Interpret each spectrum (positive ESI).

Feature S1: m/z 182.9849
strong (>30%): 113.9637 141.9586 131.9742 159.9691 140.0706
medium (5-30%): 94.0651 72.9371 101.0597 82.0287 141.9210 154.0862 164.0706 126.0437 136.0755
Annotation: Reads as inorganic or metal-containing ion. This scan alone may not settle the call. Eluted at 2.5 min.

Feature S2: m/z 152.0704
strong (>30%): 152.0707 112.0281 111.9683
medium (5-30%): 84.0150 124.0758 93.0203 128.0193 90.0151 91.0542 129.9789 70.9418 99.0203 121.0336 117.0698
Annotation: Ion formula probably C8H10NO2+. This scan alone may not settle the call. Much of the strong signal is not assigned to this ion. Eluted at 2.5 min.

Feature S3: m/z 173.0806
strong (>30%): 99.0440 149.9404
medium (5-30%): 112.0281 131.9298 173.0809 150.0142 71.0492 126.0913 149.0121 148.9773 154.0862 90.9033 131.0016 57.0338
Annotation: Ion formula probably C8H13O4+. The call may need more than this one scan. Eluted at 2.5 min.
Peak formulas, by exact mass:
57.0338 C3H5O+ (loss of C5H8O3)
71.0492 C4H7O+ (loss of C4H6O3)
99.0440 C5H7O2+ (loss of C3H6O2)
173.0809 precursor

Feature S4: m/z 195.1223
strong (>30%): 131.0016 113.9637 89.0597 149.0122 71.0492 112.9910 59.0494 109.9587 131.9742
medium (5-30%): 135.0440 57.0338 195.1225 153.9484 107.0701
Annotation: Ion formula probably C8H19O5+. Much of the strong signal is not assigned to this ion. Eluted at 2.5 min.

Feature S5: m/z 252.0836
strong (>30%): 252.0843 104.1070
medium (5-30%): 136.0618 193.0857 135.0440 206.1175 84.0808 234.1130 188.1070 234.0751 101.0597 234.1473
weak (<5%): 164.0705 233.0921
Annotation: The ion is C10H15NNaO5+. Another ion of the same compound would help confirm this. Eluted at 2.5 min.

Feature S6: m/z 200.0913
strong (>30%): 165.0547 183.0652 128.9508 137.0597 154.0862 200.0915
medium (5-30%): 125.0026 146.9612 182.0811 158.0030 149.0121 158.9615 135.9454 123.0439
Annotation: Ion formula probably C9H14NO4+. Eluted at 2.5 min.
Peak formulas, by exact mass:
123.0439 C7H7O2+ (loss of C2H7NO2)
137.0597 C8H9O2+ (loss of CH5NO2)
154.0862 C8H12NO2+ (loss of CH2O2)
165.0547 C9H9O3+ (loss of H2O + NH3)
182.0811 C9H12NO3+ (loss of H2O)
183.0652 C9H11O4+ (loss of NH3)
200.0915 precursor

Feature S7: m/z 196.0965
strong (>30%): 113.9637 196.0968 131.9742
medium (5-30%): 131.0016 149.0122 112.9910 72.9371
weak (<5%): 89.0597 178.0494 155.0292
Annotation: Ion formula probably C10H14NO3+. This scan alone may not settle the call. Much of the strong signal is not assigned to this ion. Eluted at 2.5 min.

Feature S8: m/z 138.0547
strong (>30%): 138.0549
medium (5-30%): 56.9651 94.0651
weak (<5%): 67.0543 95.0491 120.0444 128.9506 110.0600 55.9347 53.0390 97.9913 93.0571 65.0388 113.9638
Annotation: The ion is C7H8NO2+. Likely class: Benzene and substituted derivatives. Eluted at 2.5 min.
Peak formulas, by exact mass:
53.0390 C4H5+ (loss of C3H3NO2)
65.0388 C5H5+ (loss of C2H3NO2)
67.0543 C5H7+ (loss of C2HNO2)
94.0651 C6H8N+ (loss of CO2)
95.0491 C6H7O+ (loss of HNCO)
110.0600 C6H8NO+ (loss of CO)
120.0444 C7H6NO+ (loss of H2O)
138.0549 precursor

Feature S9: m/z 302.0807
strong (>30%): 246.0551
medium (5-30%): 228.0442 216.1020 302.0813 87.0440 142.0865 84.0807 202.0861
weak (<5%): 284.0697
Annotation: By mass alone: 142.0865 C7H12NO2+, 87.0440 C4H7O2+, 84.0807 C5H10N+. Formula candidates: C19H12NO3+ 0.81. Top candidate: [M+H]+ of C19H11NO3. Eluted at 2.6 min.

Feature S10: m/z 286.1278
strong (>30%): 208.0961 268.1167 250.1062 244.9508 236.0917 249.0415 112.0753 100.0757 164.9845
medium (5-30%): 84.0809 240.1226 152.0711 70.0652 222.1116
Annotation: Likely formula C13H19NO6 ([M+H]+, ion C13H20NO6+). Eluted at 2.6 min.
Peak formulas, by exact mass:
70.0652 C4H8N+
84.0809 C5H10N+
100.0757 C5H10NO+ (loss of C8H10O5)
112.0753 C6H10NO+ (loss of C7H10O5)
152.0711 C8H10NO2+ (loss of C5H10O4)
208.0961 C11H14NO3+ (loss of C2H6O3)
222.1116 C12H16NO3+ (loss of CH2O2 + H2O)
236.0917 C12H14NO4+ (loss of CH6O2)
240.1226 C12H18NO4+ (loss of CH2O2)
Chance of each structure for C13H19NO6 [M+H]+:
COC1=C(N2C(=O)CCC2CO)CC(O)(CO)CC1=O: 26%
not listed: 74%

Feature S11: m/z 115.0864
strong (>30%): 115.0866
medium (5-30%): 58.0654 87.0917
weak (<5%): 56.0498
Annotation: [M+H]+ of C5H10N2O; best candidate, uncertain: 1,3-Dimethyl-2-imidazolidinone, CN1CCN(C)C1=O. Eluted at 2.6 min.
Peak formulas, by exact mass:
56.0498 C3H6N+ (loss of C2H5NO)
58.0654 C3H8N+ (loss of C2H3NO)
87.0917 C4H11N2+ (loss of CO)
115.0866 precursor
Chance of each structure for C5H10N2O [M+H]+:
1,3-Dimethyl-2-imidazolidinone, CN1CCN(C)C1=O: 68%
1-methylpiperazin-2-one, CN1CCNCC1=O: 7%
not listed: 25%

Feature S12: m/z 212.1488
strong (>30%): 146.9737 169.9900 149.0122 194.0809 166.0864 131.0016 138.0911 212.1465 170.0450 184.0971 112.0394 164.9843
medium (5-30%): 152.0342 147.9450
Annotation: Unknown. Eluted at 2.6 min.

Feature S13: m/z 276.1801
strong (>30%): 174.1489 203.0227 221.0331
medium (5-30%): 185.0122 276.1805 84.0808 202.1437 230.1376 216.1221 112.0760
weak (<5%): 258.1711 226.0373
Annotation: Ion formula probably C13H26NO5+. This scan alone may not settle the call. Eluted at 2.6 min.

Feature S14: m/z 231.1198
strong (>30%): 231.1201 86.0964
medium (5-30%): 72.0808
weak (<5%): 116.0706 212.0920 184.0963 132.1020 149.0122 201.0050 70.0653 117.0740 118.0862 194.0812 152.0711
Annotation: By mass alone: 86.0964 C5H12N+, 72.0808 C4H10N+, 70.0653 C4H8N+. Often a marker: 86.0964 (leucine or isoleucine immonium); isomers are possible. Eluted at 2.6 min.

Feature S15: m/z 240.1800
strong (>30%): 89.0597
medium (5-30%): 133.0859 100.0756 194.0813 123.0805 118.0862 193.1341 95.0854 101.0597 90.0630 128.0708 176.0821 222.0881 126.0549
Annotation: Likely 3,6,9,12-Tetraoxatetradecan-1-ol, CCOCCOCCOCCOCCO (C10H22O5, [M+NH4]+). Likely class: Organooxygen compounds. This scan alone may not settle the call. Eluted at 2.6 min.
Peak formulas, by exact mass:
89.0597 C4H9O2+ (loss of C6H17NO3)
95.0854 C7H11+ (loss of C3H15NO5)
101.0597 C5H9O2+ (loss of C5H17NO3)
123.0805 C8H11O+ (loss of C2H15NO4)
Chance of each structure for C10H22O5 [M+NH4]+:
3,6,9,12-Tetraoxatetradecan-1-ol, CCOCCOCCOCCOCCO: 72%
not listed: 28%

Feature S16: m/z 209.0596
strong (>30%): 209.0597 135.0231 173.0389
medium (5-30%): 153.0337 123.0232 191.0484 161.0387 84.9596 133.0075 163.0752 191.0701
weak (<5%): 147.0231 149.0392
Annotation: Ion formula probably C14H9O2+. This scan alone may not settle the call. Eluted at 2.6 min.

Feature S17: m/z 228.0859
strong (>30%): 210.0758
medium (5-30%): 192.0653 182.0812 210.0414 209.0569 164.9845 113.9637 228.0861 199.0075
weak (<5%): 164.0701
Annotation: Likely formula C10H13NO5 ([M+H]+, ion C10H14NO5+). Eluted at 2.6 min.
Peak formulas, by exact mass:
164.0701 C9H10NO2+ (loss of CH2O2 + H2O)
182.0812 C9H12NO3+ (loss of CH2O2)
192.0653 C10H10NO3+ (loss of 2 H2O)
210.0758 C10H12NO4+ (loss of H2O)
228.0861 precursor

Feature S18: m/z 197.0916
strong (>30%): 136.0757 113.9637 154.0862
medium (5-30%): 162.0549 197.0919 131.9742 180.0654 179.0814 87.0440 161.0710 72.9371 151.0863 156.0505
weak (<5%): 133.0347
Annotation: Ion formula probably C9H13N2O3+. May be an in-source fragment. Eluted at 2.6 min.
Peak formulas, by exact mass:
87.0440 C4H7O2+ (loss of C5H6N2O)
136.0757 C8H10NO+ (loss of CH3NO2)
151.0863 C8H11N2O+ (loss of CH2O2)
154.0862 C8H12NO2+ (loss of HNCO)
161.0710 C9H9N2O+ (loss of 2 H2O)
162.0549 C9H8NO2+ (loss of H2O + NH3)
179.0814 C9H11N2O2+ (loss of H2O)
180.0654 C9H10NO3+ (loss of NH3)
197.0919 precursor

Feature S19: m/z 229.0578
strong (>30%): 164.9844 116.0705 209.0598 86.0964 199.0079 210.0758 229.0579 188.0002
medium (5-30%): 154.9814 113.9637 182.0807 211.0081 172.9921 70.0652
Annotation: By mass alone: 116.0705 C5H10NO2+, 70.0652 C4H8N+. Eluted at 2.6 min.

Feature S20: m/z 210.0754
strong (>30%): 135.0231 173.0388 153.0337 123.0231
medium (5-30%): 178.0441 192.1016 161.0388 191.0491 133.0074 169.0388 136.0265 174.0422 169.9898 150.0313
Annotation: Probably not a sample metabolite as such: calcium adduct ion, CaC5H15N4ONa+. Eluted at 2.7 min.

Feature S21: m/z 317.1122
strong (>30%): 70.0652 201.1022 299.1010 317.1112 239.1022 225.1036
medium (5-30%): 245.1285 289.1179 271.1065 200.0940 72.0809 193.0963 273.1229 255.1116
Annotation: Ion formula probably C16H17N2O5+. Eluted at 2.7 min.
Peak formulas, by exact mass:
70.0652 C4H8N+
72.0809 C4H10N+
193.0963 C10H13N2O2+ (loss of C6H4O3)
200.0940 C12H12N2O+•
201.1022 C12H13N2O+ (loss of C4H4O4)
245.1285 C14H17N2O2+ (loss of C2O3)
273.1229 C15H17N2O3+ (loss of CO2)
289.1179 C15H17N2O4+ (loss of CO)
317.1112 precursor

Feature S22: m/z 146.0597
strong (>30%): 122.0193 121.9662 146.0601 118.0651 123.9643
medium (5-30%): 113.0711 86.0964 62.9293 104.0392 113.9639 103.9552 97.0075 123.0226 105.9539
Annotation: The ion is C9H8NO+. This scan alone may not settle the call. Much of the strong signal is not assigned to this ion. Eluted at 2.7 min.

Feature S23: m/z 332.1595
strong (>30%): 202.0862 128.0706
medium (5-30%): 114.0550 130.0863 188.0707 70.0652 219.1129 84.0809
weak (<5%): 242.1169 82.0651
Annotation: Likely formula C17H21N3O4 ([M+H]+, ion C17H22N3O4+). Eluted at 2.7 min.
Peak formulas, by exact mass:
70.0652 C4H8N+
82.0651 C5H8N+
84.0809 C5H10N+
114.0550 C5H8NO2+
128.0706 C6H10NO2+
130.0863 C6H12NO2+
188.0707 C11H10NO2+ (loss of C6H12N2O2)
202.0862 C12H12NO2+ (loss of C5H10N2O2)
219.1129 C12H15N2O2+ (loss of C5H7NO2)
242.1169 C15H16NO2+ (loss of C2H6N2O2)

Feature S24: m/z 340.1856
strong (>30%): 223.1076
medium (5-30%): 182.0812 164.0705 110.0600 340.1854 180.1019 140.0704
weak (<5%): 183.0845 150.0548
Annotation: Ion formula probably C16H26N3O5+. Eluted at 2.7 min.
Peak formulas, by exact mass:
110.0600 C6H8NO+
140.0704 C7H10NO2+
150.0548 C8H8NO2+ (loss of C8H18N2O3)
164.0705 C9H10NO2+ (loss of C7H16N2O3)
180.1019 C10H14NO2+ (loss of C6H12N2O3)
182.0812 C9H12NO3+ (loss of C7H14N2O2)
223.1076 C11H15N2O3+ (loss of C5H11NO2)
340.1854 precursor

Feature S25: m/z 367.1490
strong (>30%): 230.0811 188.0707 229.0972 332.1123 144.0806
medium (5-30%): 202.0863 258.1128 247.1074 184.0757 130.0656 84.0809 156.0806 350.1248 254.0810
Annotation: Tentatively 1-beta-D-Glucopyranosyl-L-tryptophan, NC(Cc1cn(C2OC(CO)C(O)C(O)C2O)c2ccccc12)C(=O)O or a related isomer (C17H22N2O7, [M+H]+). Eluted at 2.7 min.
Peak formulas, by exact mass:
84.0809 C5H10N+
130.0656 C9H8N+
144.0806 C10H10N+
156.0806 C11H10N+
184.0757 C12H10NO+ (loss of C5H13NO6)
188.0707 C11H10NO2+ (loss of C6H13NO5)
202.0863 C12H12NO2+ (loss of C5H11NO5)
229.0972 C13H13N2O2+ (loss of C4H10O5)
230.0811 C13H12NO3+ (loss of C4H11NO4)
247.1074 C13H15N2O3+ (loss of C4H8O4)
254.0810 C15H12NO3+ (loss of C2H11NO4)
258.1128 C15H16NO3+ (loss of C2H7NO4)
332.1123 C17H18NO6+ (loss of H2O + NH3)
Chance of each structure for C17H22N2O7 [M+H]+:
Tryptophan 2-C-mannoside, NC(Cc1c(C2OC(CO)C(O)C(O)C2O)[nH]c2ccccc12)C(=O)O: 30%
1-beta-D-Glucopyranosyl-L-tryptophan, NC(Cc1cn(C2OC(CO)C(O)C(O)C2O)c2ccccc12)C(=O)O: 12%
O=C(O)C1Cc2c([nH]c3ccccc23)C(C(O)C(O)C(O)C(O)CO)N1: 7%
NC(Cc1c[nH]c2ccccc12)C(=O)OC1C(O)OC(CO)C(O)C1O: 3%
not listed: 48%

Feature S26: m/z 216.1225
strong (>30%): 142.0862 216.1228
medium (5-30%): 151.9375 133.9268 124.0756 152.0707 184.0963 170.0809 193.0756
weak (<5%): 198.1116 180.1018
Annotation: Likely formula C10H17NO4 ([M+H]+, ion C10H18NO4+). Eluted at 2.7 min.
Peak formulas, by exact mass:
124.0756 C7H10NO+ (loss of C3H8O3)
142.0862 C7H12NO2+ (loss of C3H6O2)
152.0707 C8H10NO2+ (loss of C2H8O2)
170.0809 C8H12NO3+ (loss of C2H6O)
180.1018 C10H14NO2+ (loss of 2 H2O)
184.0963 C9H14NO3+ (loss of CH4O)
198.1116 C10H16NO3+ (loss of H2O)
216.1228 precursor

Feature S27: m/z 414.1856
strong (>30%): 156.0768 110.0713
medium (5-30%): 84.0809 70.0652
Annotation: Ion formula probably C18H28N3O8+. Another ion of the same compound would help confirm this. Eluted at 2.7 min.
Peak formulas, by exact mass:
70.0652 C4H8N+
84.0809 C5H10N+
110.0713 C5H8N3+
156.0768 C6H10N3O2+

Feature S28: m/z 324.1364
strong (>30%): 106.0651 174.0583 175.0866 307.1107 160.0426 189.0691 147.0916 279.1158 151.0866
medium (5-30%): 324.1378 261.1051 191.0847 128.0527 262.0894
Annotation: Likely CC1(C)SC(CNC(=O)C(N)c2ccccc2)NC1C(=O)O (C15H21N3O3S, [M+H]+). Likely class: Carboxylic acids and derivatives. Eluted at 2.7 min.
Peak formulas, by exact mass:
106.0651 C7H8N+ (piece *C(N)c1ccccc1)
128.0527 C6H10NS+ (loss of C9H12N2O3)
147.0916 C9H11N2+ (loss of C6H11NO3S)
151.0866 C8H11N2O+ (piece *NC(=O)C(N)c1ccccc1)
160.0426 C6H10NO2S+ (piece *C1NC(C(=O)O)C(C)(C)S1)
174.0583 C7H12NO2S+ (piece *CC1NC(C(=O)O)C(C)(C)S1)
175.0866 C10H11N2O+ (loss of C5H11NO2S)
189.0691 C7H13N2O2S+ (piece *NCC1NC(C(=O)O)C(C)(C)S1)
191.0847 C7H15N2O2S+ (piece *NCC1NC(C(=O)O)C(C)(C)S1)
261.1051 C14H17N2OS+ (loss of CH5NO2)
262.0894 C14H16NO2S+ (loss of CH6N2O)
279.1158 C14H19N2O2S+ (loss of CH3NO)
307.1107 C15H19N2O3S+ (loss of NH3)
324.1378 precursor
Chance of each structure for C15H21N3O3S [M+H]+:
CC1(C)SC(CNC(=O)C(N)c2ccccc2)NC1C(=O)O: 71%
not listed: 29%

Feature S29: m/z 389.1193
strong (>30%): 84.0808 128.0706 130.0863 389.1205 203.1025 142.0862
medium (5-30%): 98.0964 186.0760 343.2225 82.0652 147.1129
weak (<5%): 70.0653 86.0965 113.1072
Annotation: By mass alone: 147.1129 C6H15N2O2+, 142.0862 C7H12NO2+, 130.0863 C6H12NO2+, 128.0706 C6H10NO2+, 98.0964 C6H12N+, 84.0808 C5H10N+, 82.0652 C5H8N+. Often a marker: 84.0808 (lysine or pipecolate immonium); isomers are possible. Formula candidates: C16H17N6O6+ 0.41. Eluted at 2.7 min.

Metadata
Sample origin: Equus quagga boehmi
Instrument: Q Exactive
Run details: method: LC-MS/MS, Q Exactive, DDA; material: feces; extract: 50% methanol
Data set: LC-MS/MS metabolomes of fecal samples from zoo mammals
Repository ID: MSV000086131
